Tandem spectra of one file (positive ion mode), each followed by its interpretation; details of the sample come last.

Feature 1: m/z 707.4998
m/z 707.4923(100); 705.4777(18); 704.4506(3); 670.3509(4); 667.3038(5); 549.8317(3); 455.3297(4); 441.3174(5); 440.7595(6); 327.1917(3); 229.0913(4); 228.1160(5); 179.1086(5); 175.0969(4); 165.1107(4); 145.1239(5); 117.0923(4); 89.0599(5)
Best ion formula, uncertain: C35H72NaO12+. This ion alone may not settle the call. It comes off at 414 s.

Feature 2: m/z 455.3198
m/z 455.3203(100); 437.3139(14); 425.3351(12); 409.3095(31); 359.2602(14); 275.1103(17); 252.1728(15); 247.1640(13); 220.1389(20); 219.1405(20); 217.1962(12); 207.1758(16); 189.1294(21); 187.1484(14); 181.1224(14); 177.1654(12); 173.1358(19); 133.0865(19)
Best ion formula, uncertain: C29H43O4+. A better scan would help confirm this. It comes off at 413 s.

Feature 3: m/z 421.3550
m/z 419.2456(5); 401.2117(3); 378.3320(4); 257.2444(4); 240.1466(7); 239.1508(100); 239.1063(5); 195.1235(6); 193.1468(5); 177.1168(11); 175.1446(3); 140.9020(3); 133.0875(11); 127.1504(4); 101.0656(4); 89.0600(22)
C23H49O6+; most likely C23H48O6 as [M+H]+. No structure assigned. A better scan would help confirm this. (p = 0.81). It comes off at 419 s.
Structure candidates for C23H48O6 [M+H]+, most likely first: 2-[2-[2-[2-(2-tridecoxyethoxy)ethoxy]ethoxy]ethoxy]ethanol, CCCCCCCCCCCCCOCCOCCOCCOCCOCCO (0.31); CCCCCCCCOCCOCCOCCOCCOCCOCCCCC (0.04); CCCCCCCOCCOCCOCCOCCOCCOCCCCCC (0.03); CCCCCCCC(CCCCC)OCCOCCOCCOCCOCCO (0.03); something else (0.59)
Peak assignments: 239.1508: C10H23O6+; 195.1235: C8H19O5+

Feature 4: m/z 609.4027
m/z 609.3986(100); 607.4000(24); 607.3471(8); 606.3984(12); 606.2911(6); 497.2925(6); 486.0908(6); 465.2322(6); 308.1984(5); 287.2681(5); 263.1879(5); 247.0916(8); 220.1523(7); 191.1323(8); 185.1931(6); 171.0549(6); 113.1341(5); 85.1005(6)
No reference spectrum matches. No confident formula. Fragments with one fitting formula: 113.1341 C8H17+, 85.1005 C6H13+. It comes off at 409 s.

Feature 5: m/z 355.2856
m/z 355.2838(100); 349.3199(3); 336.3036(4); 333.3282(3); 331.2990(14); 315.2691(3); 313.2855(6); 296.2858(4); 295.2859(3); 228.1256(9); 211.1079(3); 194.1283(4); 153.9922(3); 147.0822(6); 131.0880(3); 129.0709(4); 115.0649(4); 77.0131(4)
Best ion formula, uncertain: C21H39O4+. A better scan would help confirm this. It comes off at 425 s.

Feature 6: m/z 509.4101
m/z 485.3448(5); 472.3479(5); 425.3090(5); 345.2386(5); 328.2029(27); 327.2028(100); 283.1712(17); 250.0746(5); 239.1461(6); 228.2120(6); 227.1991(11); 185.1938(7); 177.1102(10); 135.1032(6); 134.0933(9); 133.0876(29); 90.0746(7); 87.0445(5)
Best ion formula, uncertain: C27H57O8+. A better scan would help confirm this. (p = 0.66). It comes off at 417 s.
Structure candidates for C27H56O8 [M+H]+, most likely first: CCCCC(CCCC)(CCCC)OCCOCCOCCOCCOCCOCCOCCO (0.06); CCCCCCCCCCCC(C)OCCOCCOCCOCCOCCOCCOCCO (in silico) (0.05); CCCCCCCC(CCCCC)OCCOCCOCCOCCOCCOCCOCCO (0.03); something else (0.86)
Peak assignments: 425.3090: C21H45O8+ loss of C6H12; 327.2028: C14H31O8+; 239.1461: C10H23O6+; 227.1991: C14H27O2+; 135.1032: C6H15O3+; 87.0445: C4H7O2+

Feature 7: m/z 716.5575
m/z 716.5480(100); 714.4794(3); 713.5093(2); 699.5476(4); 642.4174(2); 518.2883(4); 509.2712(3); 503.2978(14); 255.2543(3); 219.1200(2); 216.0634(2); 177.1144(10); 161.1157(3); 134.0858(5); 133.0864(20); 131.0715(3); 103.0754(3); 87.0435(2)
Best ion formula, uncertain: C36H78NO12+. A better scan would help confirm this. (p = 0.71). It comes off at 431 s.
Peak assignments: 716.5480: C36H78NO12+ precursor; 219.1200: C10H19O5+; 216.0634: C12H10NO3+; 161.1157: C8H17O3+; 133.0864: C6H13O3+; 131.0715: C6H11O3+; 103.0754: C5H11O2+; 87.0435: C4H7O2+

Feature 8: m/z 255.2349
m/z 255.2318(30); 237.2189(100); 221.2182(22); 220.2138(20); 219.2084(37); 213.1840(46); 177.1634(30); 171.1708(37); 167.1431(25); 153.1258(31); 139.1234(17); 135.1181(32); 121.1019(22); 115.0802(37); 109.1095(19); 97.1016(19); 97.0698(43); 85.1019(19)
Best ion formula, uncertain: C16H31O2+. A better scan would help confirm this. (p = 0.90). It comes off at 431 s.
Peak assignments: 255.2318: C16H31O2+ precursor; 237.2189: C16H29O+ loss of H2O; 219.2084: C16H27+ loss of 2 H2O; 213.1840: C13H25O2+ loss of C3H6; 177.1634: C13H21+ loss of C3H10O2; 167.1431: C11H19O+ loss of C5H12O; 153.1258: C10H17O+; 135.1181: C10H15+; 121.1019: C9H13+; 97.1016: C7H13+; 85.1019: C6H13+

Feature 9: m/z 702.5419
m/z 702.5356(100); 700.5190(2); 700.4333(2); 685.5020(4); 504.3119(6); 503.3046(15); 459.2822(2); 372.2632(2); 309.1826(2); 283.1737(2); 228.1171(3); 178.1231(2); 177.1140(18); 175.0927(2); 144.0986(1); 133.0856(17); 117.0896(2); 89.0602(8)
Best ion formula, uncertain: C35H76NO12+. (p = 0.63). It comes off at 411 s.
Peak assignments: 702.5356: C35H76NO12+ precursor; 685.5020: C35H73O12+ loss of NH3; 503.3046: C22H47O12+; 459.2822: C20H43O11+; 309.1826: C21H25O2+; 283.1737: C12H27O7+; 178.1231: C11H16NO+; 133.0856: C6H13O3+; 117.0896: C6H13O2+; 89.0602: C4H9O2+

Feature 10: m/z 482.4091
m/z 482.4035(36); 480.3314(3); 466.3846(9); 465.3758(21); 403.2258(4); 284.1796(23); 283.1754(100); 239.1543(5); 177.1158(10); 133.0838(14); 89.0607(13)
C25H56NO7+; most likely C25H52O7 as [M+NH4]+. No structure assigned. Likely class: Organooxygen compounds. A better scan would help confirm this. (p = 0.86). It comes off at 418 s.
Structure candidates for C25H52O7 [M+NH4]+, most likely first: CCCCCCCCCCCCCOCCOCCOCCOCCOCCOCCO (0.18); CCCCCCCCCCCC(C)OCCOCCOCCOCCOCCOCCO (in silico) (0.08); something else (0.74)
Peak assignments: 482.4035: C25H56NO7+ precursor; 465.3758: C25H53O7+ loss of NH3; 283.1754: C12H27O7+

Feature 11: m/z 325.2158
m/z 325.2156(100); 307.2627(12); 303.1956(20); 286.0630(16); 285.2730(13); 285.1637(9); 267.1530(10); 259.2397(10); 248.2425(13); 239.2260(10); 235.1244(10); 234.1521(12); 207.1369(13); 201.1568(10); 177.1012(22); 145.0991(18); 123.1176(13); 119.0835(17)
The ion is C20H30NaO2+. This ion alone may not settle the call. It comes off at 421 s.

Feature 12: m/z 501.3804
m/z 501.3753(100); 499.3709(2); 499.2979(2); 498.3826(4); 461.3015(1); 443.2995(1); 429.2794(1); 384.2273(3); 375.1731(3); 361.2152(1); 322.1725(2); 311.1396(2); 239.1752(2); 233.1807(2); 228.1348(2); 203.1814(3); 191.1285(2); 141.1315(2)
Best ion formula, uncertain: C26H54NaO7+. This ion alone may not settle the call. It comes off at 439 s.

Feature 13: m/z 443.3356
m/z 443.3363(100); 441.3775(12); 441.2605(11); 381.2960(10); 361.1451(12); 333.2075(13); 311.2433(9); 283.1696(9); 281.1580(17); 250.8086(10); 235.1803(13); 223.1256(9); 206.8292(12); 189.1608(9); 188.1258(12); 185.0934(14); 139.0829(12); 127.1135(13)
The ion is C23H48NaO6+. This ion alone may not settle the call. Much of the strong signal is not assigned to this ion. It comes off at 426 s.

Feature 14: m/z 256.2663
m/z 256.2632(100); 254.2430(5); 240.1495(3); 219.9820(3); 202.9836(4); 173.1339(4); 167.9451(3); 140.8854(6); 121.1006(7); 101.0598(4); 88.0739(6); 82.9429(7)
Best ion formula, uncertain: C16H34NO+. A better scan would help confirm this. It comes off at 425 s.

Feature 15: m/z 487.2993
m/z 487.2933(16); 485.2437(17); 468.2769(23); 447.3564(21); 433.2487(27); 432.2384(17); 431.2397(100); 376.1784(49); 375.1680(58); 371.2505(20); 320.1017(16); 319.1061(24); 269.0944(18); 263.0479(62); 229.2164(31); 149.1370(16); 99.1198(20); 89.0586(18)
Best ion formula, uncertain: C29H44O4P+. A better scan would help confirm this. It comes off at 434 s.

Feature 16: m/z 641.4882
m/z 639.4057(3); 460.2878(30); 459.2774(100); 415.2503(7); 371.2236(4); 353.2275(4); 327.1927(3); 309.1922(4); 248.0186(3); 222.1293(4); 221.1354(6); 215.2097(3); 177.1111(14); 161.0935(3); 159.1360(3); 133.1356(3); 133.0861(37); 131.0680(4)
C33H69O11+; most likely C33H68O11 as [M+H]+. No structure assigned. Likely class: Organooxygen compounds. (p = 0.90). It comes off at 413 s.
Structure candidates for C33H68O11 [M+H]+, most likely first: CCCCCCCCCCCC(C)OCCOCCOCCOCCOCCOCCOCCOCCOCCOCCO (0.23); C13-Alcohol-10-ethoxylate, CCCCCCCCCCCCCOCCOCCOCCOCCOCCOCCOCCOCCOCCOCCO (0.04); something else (0.73)
Peak assignments: 459.2774: C20H43O11+; 415.2503: C18H39O10+; 371.2236: C16H35O9+; 309.1922: C14H29O7+; 177.1111: C8H17O4+; 133.0861: C6H13O3+

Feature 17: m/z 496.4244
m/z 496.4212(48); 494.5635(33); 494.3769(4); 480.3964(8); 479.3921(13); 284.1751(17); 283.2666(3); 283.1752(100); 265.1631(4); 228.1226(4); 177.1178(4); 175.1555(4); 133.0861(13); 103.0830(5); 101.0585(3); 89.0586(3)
Best ion formula, uncertain: C26H58NO7+. A better scan would help confirm this. (p = 0.73). It comes off at 438 s.
Structure candidates for C26H54O7 [M+NH4]+, most likely first: 3,6,9,12,15,18-Hexaoxadotriacontan-1-ol, CCCCCCCCCCCCCCOCCOCCOCCOCCOCCOCCO (0.24); something else (0.76)
Peak assignments: 496.4212: C26H58NO7+ precursor; 479.3921: C26H55O7+ loss of NH3; 283.1752: C12H27O7+; 265.1631: C12H25O6+

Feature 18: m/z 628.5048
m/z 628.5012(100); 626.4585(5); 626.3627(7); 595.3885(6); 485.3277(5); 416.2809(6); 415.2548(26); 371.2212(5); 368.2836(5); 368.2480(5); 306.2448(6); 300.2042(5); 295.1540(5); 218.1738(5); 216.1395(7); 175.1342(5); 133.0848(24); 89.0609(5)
Best ion formula, uncertain: C32H70NO10+. A better scan would help confirm this. It comes off at 435 s.

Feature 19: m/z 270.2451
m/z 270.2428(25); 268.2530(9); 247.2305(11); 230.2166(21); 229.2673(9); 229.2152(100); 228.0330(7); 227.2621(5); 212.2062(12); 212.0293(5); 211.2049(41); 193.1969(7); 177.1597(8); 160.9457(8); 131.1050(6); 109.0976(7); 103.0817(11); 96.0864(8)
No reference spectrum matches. Candidate ion formulas, none certain: C16H32NO2+, score 0.22. It comes off at 423 s.

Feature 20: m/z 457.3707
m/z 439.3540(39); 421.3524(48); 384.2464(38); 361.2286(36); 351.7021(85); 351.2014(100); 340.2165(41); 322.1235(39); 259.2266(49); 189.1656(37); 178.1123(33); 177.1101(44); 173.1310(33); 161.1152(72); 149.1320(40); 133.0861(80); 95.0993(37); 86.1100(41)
Best ion formula, uncertain: C30H49O3+. A better scan would help confirm this. Much of the strong signal is not assigned to this ion. It comes off at 427 s.

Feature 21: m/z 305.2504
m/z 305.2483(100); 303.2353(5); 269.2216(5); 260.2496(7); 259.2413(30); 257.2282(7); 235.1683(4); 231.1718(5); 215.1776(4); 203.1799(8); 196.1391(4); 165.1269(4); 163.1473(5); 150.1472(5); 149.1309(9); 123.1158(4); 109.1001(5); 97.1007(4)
Best ion formula, uncertain: C20H33O2+. (p = 0.63). It comes off at 436 s.
Peak assignments: 305.2483: C20H33O2+ precursor; 259.2413: C19H31+ loss of CH2O2; 257.2282: C19H29+ loss of CH4O2; 235.1683: C15H23O2+ loss of C5H10; 231.1718: C16H23O+ loss of C4H10O; 215.1776: C16H23+ loss of C4H10O2; 203.1799: C15H23+; 165.1269: C11H17O+; 163.1473: C12H19+; 149.1309: C11H17+; 123.1158: C9H15+; 109.1001: C8H13+; 97.1007: C7H13+

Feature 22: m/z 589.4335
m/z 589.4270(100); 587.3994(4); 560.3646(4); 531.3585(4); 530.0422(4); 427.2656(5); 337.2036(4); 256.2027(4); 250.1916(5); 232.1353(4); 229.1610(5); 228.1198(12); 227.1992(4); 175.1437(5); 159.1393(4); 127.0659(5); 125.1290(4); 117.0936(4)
Best ion formula, uncertain: C30H62NaO9+. This ion alone may not settle the call. It comes off at 441 s.

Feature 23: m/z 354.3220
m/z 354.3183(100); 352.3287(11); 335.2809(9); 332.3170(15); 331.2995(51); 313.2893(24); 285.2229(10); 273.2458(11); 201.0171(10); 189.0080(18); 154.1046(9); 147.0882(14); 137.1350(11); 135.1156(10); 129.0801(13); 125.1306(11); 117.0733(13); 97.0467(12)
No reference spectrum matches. No confident formula. Fragments with one fitting formula: 125.1306 C9H17+. It comes off at 431 s.

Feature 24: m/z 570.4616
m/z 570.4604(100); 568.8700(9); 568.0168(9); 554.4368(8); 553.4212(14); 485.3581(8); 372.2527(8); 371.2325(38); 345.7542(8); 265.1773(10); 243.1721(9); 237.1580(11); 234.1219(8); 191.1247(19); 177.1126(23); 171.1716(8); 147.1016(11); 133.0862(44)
Best ion formula, uncertain: C29H64NO9+. A better scan would help confirm this. It comes off at 417 s.

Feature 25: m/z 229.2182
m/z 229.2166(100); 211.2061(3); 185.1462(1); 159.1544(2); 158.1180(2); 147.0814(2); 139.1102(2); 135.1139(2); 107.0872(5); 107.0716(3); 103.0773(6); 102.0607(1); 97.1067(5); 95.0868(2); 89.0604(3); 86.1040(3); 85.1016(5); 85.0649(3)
Best ion formula, uncertain: C14H29O2+. It comes off at 421 s.

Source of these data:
Organism or sample type: Homo sapiens
Acquired on: maXis
Preparation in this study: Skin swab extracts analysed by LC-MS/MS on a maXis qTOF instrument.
Sample: material: skin swab extract
Project: skin swabs
